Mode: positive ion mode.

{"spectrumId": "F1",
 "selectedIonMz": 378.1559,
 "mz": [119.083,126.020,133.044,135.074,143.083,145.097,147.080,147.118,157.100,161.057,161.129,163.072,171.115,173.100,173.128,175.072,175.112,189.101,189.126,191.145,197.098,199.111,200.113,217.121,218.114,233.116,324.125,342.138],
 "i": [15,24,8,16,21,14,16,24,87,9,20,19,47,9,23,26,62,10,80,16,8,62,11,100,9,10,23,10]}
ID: Precursor loses 3 H2O to 324.125. Formula: undetermined. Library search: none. Retention 133 s.

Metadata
Source given for the study: animalia
MS platform: maXis
Preparation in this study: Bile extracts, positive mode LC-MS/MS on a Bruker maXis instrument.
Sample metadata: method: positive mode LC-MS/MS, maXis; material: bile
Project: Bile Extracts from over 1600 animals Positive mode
Tags: Bile Acids, Animals, Bile Salts
